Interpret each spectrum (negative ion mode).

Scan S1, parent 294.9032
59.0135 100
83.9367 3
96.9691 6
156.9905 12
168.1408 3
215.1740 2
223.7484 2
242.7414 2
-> Reads as salt cluster ion (C4H6O8ClK2-). Observed at 424 s. Collision energy 35.

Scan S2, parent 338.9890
59.0135 16 C2H3O2-
78.9585 40 O3P-
96.9693 100 H2O4P-
238.8898 11
268.9967 10
-> C6H13O12P2-; most likely C6H14O12P2 as [M-H]-. No structure assigned. Class: Organooxygen compounds. Observed at 421 s. Collision energy 35.
Possible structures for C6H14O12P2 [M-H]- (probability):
- 1,6-di-O-phosphono-fructose, O=C(COP(=O)(O)O)C(O)C(O)C(O)COP(=O)(O)O: 0.23
- Fosfructose, O=P(O)(O)OCC1OC(O)(COP(=O)(O)O)C(O)C1O: 0.11
- Glucose-1,6-diphosphate, O=P(O)(O)OCC1OC(OP(=O)(O)O)C(O)C(O)C1O: 0.09
- Fructose 2,6-bisphosphate, O=P(O)(O)OCC1OC(CO)(OP(=O)(O)O)C(O)C1O: 0.05
- not listed: 0.52

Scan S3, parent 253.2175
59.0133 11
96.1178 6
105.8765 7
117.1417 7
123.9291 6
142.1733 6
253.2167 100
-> Ion formula probably C16H29O2-. Observed at 433 s. Collision energy 35.

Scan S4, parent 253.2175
59.0134 17 C2H3O2-
63.0872 5
77.9909 4
105.8670 5
253.2171 100 C16H29O2- precursor
-> Ion formula probably C16H29O2-. Observed at 423 s. Collision energy 35.
Possible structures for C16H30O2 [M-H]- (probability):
- 11Z-Tetradecenyl acetate, CCC=CCCCCCCCCCCOC(C)=O: 0.25
- not listed: 0.75

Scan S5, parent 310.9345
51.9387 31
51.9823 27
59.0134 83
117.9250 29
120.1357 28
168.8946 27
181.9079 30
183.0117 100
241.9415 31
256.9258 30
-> Reads as inorganic or metal-containing ion. Observed at 435 s. Collision energy 35.

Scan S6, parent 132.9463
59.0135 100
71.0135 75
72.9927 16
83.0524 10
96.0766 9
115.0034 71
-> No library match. No formula scored well. The spectrum may be mixed. Observed at 424 s. Collision energy 35.

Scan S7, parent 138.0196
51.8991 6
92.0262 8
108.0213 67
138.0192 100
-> C6H4NO3-; most likely C6H5NO3 as [M-H]-. No structure assigned. Observed at 429 s. Collision energy 35.

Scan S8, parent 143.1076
59.0135 100 C2H3O2- (C6H12 lost)
143.1074 10 C8H15O2- precursor
-> C8H15O2-; most likely C8H16O2 as [M-H]-. No structure assigned. This scan alone may not settle the call. The spectrum may be mixed. Observed at 424 s. Collision energy 35.
Possible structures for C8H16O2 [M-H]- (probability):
- octanoate, CCCCCCCC(=O)O: 0.07
- Hexyl acetate, CCCCCCOC(C)=O: 0.05
- 3,3-dimethylhexanoic acid, CCCC(C)(C)CC(=O)O: 0.03
- oct-4-ene-1,2-diol, CCCC=CCC(O)CO: 0.03
- not listed: 0.82

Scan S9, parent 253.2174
59.0135 38 C2H3O2-
98.9388 7
109.8502 7
142.9693 7
206.9483 8
253.2171 100 C16H29O2- precursor
-> C16H29O2-; most likely C16H30O2 as [M-H]-. No structure assigned. Observed at 428 s. Collision energy 35.
Possible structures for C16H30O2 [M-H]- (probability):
- 11Z-Tetradecenyl acetate, CCC=CCCCCCCCCCCOC(C)=O: 0.25
- not listed: 0.75

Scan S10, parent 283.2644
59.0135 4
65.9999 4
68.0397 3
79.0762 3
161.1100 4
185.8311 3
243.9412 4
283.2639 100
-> Ion formula probably C18H35O2-. Observed at 428 s. Collision energy 35.

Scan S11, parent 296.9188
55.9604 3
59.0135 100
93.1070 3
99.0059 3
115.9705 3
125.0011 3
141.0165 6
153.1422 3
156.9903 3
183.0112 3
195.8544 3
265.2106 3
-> Reads as salt cluster ion (C3H8O9PK2-). This scan alone may not settle the call. The spectrum may be mixed. Observed at 433 s. Collision energy 35.

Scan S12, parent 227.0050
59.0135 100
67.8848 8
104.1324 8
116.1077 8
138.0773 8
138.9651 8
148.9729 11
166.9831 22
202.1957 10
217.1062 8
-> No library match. Tentative formulas, best first: C6H11O5S2- (score 0.17, explains 35%). The spectrum may be mixed. Observed at 421 s. Collision energy 35.

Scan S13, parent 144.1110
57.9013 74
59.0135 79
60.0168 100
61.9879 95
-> Ion formula C8H15O2-; adduct and structure open. What was isolated is the M+1 isotope of that ion. Observed at 421 s. Collision energy 35.

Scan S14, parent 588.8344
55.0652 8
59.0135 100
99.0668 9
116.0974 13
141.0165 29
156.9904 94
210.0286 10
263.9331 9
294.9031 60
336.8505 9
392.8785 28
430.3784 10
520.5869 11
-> Reads as salt cluster ion (C8H7O14ClF3Na4K2-). Observed at 433 s. Collision energy 35.

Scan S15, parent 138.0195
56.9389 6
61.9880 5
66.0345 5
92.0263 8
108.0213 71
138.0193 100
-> C6H4NO3-; most likely C6H5NO3 as [M-H]-. No structure assigned. Observed at 424 s. Collision energy 35.

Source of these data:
Sample origin: Vibrio cholerae
MS platform: Thermo Fusion Orbitrap
Study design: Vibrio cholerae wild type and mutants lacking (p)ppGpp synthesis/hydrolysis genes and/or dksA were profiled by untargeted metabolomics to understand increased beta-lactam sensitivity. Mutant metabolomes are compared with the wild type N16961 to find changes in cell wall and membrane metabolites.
Method: hilic neg
Strain: N16961 background
Material: bacterial cells
Sample: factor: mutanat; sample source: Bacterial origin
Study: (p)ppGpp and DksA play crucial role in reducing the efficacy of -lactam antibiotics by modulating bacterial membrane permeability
